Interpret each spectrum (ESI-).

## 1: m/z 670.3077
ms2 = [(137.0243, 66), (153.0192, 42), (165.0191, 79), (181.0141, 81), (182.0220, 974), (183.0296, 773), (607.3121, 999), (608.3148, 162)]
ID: Formula candidates: C32H48NO14- 0.78. Assuming C32H48NO14-: fragment formulas: 183.0296 C8H7O5-, 181.0141 C8H5O5-, 165.0191 C8H5O4-, 153.0192 C7H5O4-, 137.0243 C7H5O3-. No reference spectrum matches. CE 27.5.

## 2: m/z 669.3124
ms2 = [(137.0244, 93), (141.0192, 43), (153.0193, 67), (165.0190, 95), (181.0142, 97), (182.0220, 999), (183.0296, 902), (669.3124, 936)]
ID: Formula candidates: C33H49O14- 0.86. Top candidate: [M-H]- of C33H50O14. Assuming C33H49O14-: fragments: 183.0296 C8H7O5-, 181.0142 C8H5O5-, 165.0190 C8H5O4-, 153.0193 C7H5O4-, 141.0192 C6H5O4-, 137.0244 C7H5O3-. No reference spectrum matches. CE 27.5.

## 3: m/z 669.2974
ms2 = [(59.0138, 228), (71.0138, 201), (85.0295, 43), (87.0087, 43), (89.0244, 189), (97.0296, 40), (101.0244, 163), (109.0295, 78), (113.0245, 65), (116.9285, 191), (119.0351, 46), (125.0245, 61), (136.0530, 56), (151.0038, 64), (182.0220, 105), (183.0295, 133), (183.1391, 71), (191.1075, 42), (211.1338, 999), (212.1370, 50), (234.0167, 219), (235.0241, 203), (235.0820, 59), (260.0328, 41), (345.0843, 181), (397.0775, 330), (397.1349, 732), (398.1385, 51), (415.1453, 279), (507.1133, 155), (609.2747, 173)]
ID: By mass alone: 125.0245 C6H5O3-, 113.0245 C5H5O3-, 109.0295 C6H5O2-, 101.0244 C4H5O3-, 89.0244 C3H5O3-, 71.0138 C3H3O2-, 59.0138 C2H3O2-. Formula: undetermined. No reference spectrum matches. CE 27.5.

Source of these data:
Organism listed for the study: Pleuropterus multiflorus
Acquired on: Q Exactive
Title: Reference metabolome of Pleuropterus multiflorus, several tissues, redundant spectra removed
